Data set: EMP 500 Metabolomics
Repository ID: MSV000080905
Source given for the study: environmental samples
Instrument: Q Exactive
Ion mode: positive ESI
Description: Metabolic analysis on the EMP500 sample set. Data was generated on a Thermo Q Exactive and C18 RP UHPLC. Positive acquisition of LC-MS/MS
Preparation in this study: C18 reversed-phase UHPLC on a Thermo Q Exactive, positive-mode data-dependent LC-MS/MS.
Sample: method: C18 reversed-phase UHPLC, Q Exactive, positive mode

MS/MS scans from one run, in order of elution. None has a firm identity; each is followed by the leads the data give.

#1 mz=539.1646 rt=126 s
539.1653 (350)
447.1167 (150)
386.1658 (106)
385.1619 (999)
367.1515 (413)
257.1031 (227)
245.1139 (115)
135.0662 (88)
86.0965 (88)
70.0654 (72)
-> Small ions: 86.0965 C5H12N+, 70.0654 C4H8N+.

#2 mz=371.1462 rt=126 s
371.1462 (999) <C19H24NaO6+ precursor>
258.1061 (35)
257.1030 (513) <C12H17O6+>
177.1121 (28) <C8H17O4+>
135.0664 (171)
133.0858 (131) <C6H13O3+>
89.0597 (239) <C4H9O2+>
86.0966 (31)
73.0287 (25) <C3H5O2+>
70.0655 (22)
-> Ion formula probably C19H24NaO6+. Another ion of the same compound would help confirm this.

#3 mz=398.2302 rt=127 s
398.2302 (178) <C17H37NO7P+ precursor>
212.1030 (32)
184.0733 (123) <C5H15NO4P+>
124.9998 (51) <C2H6O4P+>
104.1070 (999) <C5H14NO+>
86.0965 (176) <C5H12N+>
81.0700 (29)
72.0810 (73) <C4H10N+>
70.0654 (39)
60.0812 (35)
-> Probably LPC 9:0, C17H36NO7P, as [M+H]+.

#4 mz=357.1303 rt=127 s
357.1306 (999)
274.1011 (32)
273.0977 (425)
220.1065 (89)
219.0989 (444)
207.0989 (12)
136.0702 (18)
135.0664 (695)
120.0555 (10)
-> Formula candidates: C16H17N6O4+ (score 0.50, explains 94%). Small ions: 135.0664 C6H7N4+.

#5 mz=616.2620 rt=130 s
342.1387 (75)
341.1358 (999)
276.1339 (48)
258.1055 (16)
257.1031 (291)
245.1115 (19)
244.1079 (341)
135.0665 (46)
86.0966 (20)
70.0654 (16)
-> Formula candidates: C32H39N3NaO8+ (score 0.18, explains 94%).

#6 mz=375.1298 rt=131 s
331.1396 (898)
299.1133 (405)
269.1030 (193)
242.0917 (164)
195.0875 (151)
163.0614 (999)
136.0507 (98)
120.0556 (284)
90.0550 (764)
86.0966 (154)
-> Formula candidates: C17H19N4O6+ (score 0.44, explains 90%). Losses from the precursor: CO2 to 331.1396. Small ions: 120.0556 C6H6N3+, 90.0550 C3H8NO2+, 86.0966 C5H12N+.

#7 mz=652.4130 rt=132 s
177.1126 (148) <C8H17O4+>
133.0859 (617) <C6H13O3+>
131.0704 (36)
129.1021 (36)
89.0597 (999) <C4H9O2+>
87.0441 (143) <C4H7O2+>
86.0965 (94)
84.0810 (38)
72.0810 (47)
70.0653 (81)
-> Ion formula probably C28H62NO15+.

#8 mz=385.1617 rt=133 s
385.1620 (999) <C18H21N6O4+ precursor>
326.1231 (10)
285.0979 (28) <C14H13N4O3+>
263.1246 (24) <C11H15N6O2+>
258.1059 (26)
257.1031 (383) <C13H13N4O2+>
135.0664 (150) <C6H7N4+>
135.0444 (12)
101.0709 (20) <C4H9N2O+>
83.0604 (13)
-> Ion formula probably C18H21N6O4+.

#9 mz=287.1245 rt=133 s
287.1248 (443) <C13H15N6O2+ precursor>
271.1006 (20)
270.0982 (309) <C13H12N5O2+ (loss of NH3)>
257.0858 (37)
256.0827 (651) <C12H10N5O2+ (loss of CH5N)>
232.0908 (53)
231.0876 (999) <C11H11N4O2+ (loss of C2H4N2)>
214.0610 (53) <C11H8N3O2+ (loss of C2H7N3)>
81.0701 (12)
67.0545 (16)
-> Ion formula probably C13H15N6O2+.

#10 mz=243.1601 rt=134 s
197.0114 (420)
119.0858 (265) <C9H11+>
105.0698 (775) <C8H9+>
95.0855 (439) <C7H11+>
95.0490 (263) <C6H7O+>
93.0698 (455) <C7H9+>
91.0541 (648) <C7H7+>
81.0700 (850) <C6H9+>
79.0544 (999) <C6H7+>
67.0546 (911) <C5H7+>
-> C13H23O4+; most likely C13H22O4 as [M+H]+. No structure assigned.

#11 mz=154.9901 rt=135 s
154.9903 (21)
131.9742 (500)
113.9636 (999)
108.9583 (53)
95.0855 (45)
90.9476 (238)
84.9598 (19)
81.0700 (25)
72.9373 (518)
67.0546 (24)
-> Likely inorganic or metal-containing ion.

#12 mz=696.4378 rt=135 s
341.1364 (55)
177.1121 (154) <C8H17O4+ (*CCOCCOCCOCCO)>
133.0858 (602) <C6H13O3+ (*CCOCCOCCO)>
120.0808 (18)
107.0700 (22)
89.0597 (999) <C4H9O2+ (*CCOCCO)>
87.0442 (167) <C4H7O2+>
86.0966 (63)
72.0811 (45)
70.0654 (83)
-> [M+NH4]+ of C30H62O16, probably HO-PEG15-OH, OCCOCCOCCOCCOCCOCCOCCOCCOCCOCCOCCOCCOCCOCCOCCO. Class: Organooxygen compounds.
Chance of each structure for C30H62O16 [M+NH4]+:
HO-PEG15-OH, OCCOCCOCCOCCOCCOCCOCCOCCOCCOCCOCCOCCOCCOCCOCCO 0.88
none of these 0.12

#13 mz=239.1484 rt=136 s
133.0863 (356) <C6H13O3+>
131.0855 (376) <C10H11+>
105.0698 (429) <C8H9+>
95.0855 (574) <C7H11+>
93.0698 (619) <C7H9+>
91.0542 (729) <C7H7+>
89.0597 (999) <C4H9O2+>
81.0700 (713) <C6H9+>
79.0544 (622) <C6H7+>
67.0546 (736) <C5H7+>
-> Ion formula probably C10H23O6+.

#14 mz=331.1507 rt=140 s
258.0869 (130) <C13H12N3O3+ (loss of C2H7N3)>
232.1079 (149) <C12H14N3O2+ (loss of C3H5N3O)>
136.0505 (139) <C6H6N3O+>
110.0712 (56) <C5H8N3+>
74.0714 (999)
57.0451 (55) <C2H5N2+>
-> C15H19N6O3+; most likely C15H18N6O3 as [M+H]+. No structure assigned.
Chance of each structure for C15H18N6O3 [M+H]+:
CNC(N)=NC(=O)Nc1nc(Cc2ccc3c(c2)OCO3)cn1C 0.50
CN(C(=N)N)C(=O)Nc1nc(Cc2ccc3c(c2)OCO3)cn1C (in silico) 0.06
none of these 0.44

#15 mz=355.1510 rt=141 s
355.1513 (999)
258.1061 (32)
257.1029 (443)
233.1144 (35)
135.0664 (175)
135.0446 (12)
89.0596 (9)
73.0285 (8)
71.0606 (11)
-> Composition C19H24NaO5+; not identified further. Another ion of the same compound would help confirm this.
